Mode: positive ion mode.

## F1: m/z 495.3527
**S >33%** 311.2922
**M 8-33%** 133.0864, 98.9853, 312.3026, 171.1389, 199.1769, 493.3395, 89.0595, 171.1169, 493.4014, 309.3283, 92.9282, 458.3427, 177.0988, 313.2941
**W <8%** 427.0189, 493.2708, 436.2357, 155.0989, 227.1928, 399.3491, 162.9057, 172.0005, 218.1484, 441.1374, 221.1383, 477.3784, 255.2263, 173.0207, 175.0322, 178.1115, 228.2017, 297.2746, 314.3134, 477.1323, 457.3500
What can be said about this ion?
Ion formula probably C24H52N2O6P+. This scan alone may not settle the call. (p = 0.68). RT 7.9 min.
Annotated peaks: 311.2922 = C20H39O2+ | 173.0207 = C3H10O6P+ | 172.0005 = C2H7NO6P+ | 171.1169 = C13H15+

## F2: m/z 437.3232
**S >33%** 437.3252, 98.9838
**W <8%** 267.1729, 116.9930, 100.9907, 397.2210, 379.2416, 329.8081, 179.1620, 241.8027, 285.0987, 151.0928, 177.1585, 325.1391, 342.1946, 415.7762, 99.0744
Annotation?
Ion formula probably C24H46NaO5+. This ion alone may not settle the call. (p = 0.70). RT 7.7 min.

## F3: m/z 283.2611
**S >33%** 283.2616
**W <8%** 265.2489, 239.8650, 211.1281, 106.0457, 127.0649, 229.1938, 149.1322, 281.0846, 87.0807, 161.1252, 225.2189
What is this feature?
Ion formula probably C18H35O2+. This scan alone may not settle the call. RT 7.5 min.

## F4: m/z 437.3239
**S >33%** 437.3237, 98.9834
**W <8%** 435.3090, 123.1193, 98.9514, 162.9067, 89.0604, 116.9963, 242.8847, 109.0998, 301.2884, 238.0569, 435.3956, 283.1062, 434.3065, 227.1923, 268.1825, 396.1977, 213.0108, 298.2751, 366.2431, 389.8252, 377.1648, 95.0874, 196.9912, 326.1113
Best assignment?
Ion formula probably C24H46NaO5+. This ion alone may not settle the call. (p = 0.68). RT 7.7 min.
Annotated peaks: 437.3237 = C24H46NaO5+ (precursor) | 301.2884 = C22H37+

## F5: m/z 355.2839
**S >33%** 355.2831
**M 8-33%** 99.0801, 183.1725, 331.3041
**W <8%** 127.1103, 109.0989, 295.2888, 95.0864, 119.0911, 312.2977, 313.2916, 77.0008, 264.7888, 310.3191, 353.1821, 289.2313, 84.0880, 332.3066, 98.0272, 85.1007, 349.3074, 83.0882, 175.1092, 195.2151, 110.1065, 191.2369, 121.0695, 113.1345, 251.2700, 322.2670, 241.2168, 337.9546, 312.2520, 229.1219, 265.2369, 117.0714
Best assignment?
Ion formula probably C21H39O4+. RT 7.6 min.

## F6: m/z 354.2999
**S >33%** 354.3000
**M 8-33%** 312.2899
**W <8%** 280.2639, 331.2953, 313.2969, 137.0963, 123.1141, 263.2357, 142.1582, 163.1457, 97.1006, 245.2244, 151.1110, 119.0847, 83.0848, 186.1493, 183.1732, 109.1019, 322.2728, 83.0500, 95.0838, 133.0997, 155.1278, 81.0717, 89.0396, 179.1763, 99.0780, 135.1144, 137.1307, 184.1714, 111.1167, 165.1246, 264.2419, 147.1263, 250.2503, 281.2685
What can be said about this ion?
Ion formula probably C21H40NO3+. This scan alone may not settle the call. (p = 0.79). RT 7.6 min.
Annotated peaks: 354.3000 = C21H40NO3+ (precursor) | 322.2728 = C20H36NO2+ | 312.2899 = C19H38NO2+ | 280.2639 = C18H34NO+ | 263.2357 = C18H31O+ | 245.2244 = C18H29+ | 186.1493 = C10H20NO2+ | 183.1732 = C12H23O+ | 151.1110 = C10H15O+ | 142.1582 = C9H20N+ | 137.0963 = C9H13O+ | 119.0847 = C9H11+ | 111.1167 = C8H15+ | 109.1019 = C8H13+ | 97.1006 = C7H13+ | 83.0848 = C6H11+

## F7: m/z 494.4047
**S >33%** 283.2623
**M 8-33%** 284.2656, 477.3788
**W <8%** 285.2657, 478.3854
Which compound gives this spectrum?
Composition C26H56NO7+; not identified further. Much of the strong signal is not assigned to this ion. RT 7.6 min.

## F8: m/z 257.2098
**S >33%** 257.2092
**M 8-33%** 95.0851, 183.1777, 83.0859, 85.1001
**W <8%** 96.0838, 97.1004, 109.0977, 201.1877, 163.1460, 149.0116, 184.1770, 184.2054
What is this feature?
Composition C15H29O3+; not identified further. This scan alone may not settle the call. RT 7.5 min.

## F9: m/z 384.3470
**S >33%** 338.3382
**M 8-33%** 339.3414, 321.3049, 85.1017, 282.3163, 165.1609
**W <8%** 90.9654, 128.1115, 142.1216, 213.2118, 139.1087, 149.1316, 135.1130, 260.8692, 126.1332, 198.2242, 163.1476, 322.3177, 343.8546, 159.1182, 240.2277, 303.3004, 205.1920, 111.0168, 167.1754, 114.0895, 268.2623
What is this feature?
Composition C23H46NO3+; not identified further. This scan alone may not settle the call. RT 7.7 min.

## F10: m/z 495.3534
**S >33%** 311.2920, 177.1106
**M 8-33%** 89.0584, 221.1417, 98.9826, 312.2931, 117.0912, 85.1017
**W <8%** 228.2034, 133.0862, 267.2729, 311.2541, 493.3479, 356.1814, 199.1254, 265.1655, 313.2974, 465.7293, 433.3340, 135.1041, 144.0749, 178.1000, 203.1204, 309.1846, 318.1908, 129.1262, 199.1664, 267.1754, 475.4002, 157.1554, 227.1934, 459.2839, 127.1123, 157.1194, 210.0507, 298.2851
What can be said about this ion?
Ion formula probably C24H52N2O6P+. This scan alone may not settle the call. (p = 0.71). RT 7.9 min.
Annotated peaks: 311.2920 = C20H39O2+ | 117.0912 = C6H13O2+ | 85.1017 = C6H13+

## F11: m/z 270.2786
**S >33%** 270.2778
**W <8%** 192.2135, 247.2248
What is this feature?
Ion formula probably C17H36NO+. This scan alone may not settle the call. RT 7.6 min.

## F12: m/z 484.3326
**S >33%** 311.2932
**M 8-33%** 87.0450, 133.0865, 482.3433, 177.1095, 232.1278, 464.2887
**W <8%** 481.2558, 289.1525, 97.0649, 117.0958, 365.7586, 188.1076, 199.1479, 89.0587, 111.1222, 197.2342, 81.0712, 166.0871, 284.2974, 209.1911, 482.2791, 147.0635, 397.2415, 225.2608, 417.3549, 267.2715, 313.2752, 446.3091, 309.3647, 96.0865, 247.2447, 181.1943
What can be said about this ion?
By mass alone: 133.0865 C6H13O3+, 97.0649 C6H9O+, 89.0587 C4H9O2+. No confident formula. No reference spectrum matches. RT 7.9 min.

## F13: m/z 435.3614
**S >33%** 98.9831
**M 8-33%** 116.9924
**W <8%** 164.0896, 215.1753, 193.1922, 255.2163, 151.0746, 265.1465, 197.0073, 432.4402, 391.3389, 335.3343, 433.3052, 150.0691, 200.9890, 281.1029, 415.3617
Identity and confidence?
Tentatively Tris(2-ethylhexyl)phosphate, CCCCC(CC)COP(=O)(OCC(CC)CCCC)OCC(CC)CCCC or a related isomer (C24H51O4P, [M+H]+). Class: Organic phosphoric acids and derivatives. This scan alone may not settle the call. (p = 0.59). RT 7.8 min.
Annotated peaks: 98.9831 = H4O4P+
Ranked candidates for C24H51O4P [M+H]+: Tris(2-ethylhexyl)phosphate, CCCCC(CC)COP(=O)(OCC(CC)CCCC)OCC(CC)CCCC, p=0.35 | trioctyl phosphate, CCCCCCCCOP(=O)(OCCCCCCCC)OCCCCCCCC, p=0.04 | didodecyl hydrogen phosphate, CCCCCCCCCCCCOP(=O)(O)OCCCCCCCCCCCC, p=0.04 | something else, p=0.57

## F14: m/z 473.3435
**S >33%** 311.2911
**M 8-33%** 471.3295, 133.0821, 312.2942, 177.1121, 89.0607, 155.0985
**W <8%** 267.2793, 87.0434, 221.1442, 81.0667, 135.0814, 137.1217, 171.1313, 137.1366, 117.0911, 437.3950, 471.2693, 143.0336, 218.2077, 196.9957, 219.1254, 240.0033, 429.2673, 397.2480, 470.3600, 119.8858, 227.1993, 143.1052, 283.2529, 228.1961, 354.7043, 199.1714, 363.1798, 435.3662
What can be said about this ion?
Neutral losses: C6H10O5 to 311.2911. By mass alone: 117.0911 C6H13O2+, 87.0434 C4H7O2+. No confident formula. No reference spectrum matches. RT 7.9 min.

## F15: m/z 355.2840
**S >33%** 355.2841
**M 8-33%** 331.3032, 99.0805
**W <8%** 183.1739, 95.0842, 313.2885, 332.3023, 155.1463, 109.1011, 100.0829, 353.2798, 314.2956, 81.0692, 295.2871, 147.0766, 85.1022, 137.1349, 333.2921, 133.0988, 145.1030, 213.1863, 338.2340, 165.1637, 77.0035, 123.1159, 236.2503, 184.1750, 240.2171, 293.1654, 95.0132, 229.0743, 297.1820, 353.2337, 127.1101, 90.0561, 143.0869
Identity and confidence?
Ion formula probably C21H39O4+. RT 7.5 min.

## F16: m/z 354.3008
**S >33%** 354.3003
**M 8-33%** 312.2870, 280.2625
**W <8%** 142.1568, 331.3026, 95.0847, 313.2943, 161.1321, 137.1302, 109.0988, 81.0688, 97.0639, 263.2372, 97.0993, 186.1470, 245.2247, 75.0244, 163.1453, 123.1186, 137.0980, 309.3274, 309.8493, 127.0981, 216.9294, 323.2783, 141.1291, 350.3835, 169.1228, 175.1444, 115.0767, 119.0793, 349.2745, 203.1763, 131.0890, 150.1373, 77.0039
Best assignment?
Ion formula probably C21H40NO3+. (p = 0.88). RT 7.6 min.
Annotated peaks: 354.3003 = C21H40NO3+ (precursor) | 312.2870 = C19H38NO2+ | 280.2625 = C18H34NO+ | 263.2372 = C18H31O+ | 245.2247 = C18H29+ | 169.1228 = C10H17O2+ | 161.1321 = C12H17+ | 97.0639 = C6H9O+ | 95.0847 = C7H11+ | 81.0688 = C6H9+

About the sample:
Species: Homo sapiens
Acquired on: maXis
Study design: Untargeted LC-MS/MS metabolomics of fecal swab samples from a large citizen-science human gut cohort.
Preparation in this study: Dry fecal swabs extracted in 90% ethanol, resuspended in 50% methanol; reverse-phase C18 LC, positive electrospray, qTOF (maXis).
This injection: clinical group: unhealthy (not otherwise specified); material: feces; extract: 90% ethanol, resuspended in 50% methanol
Dataset: AmericanGut3K dataset
Repository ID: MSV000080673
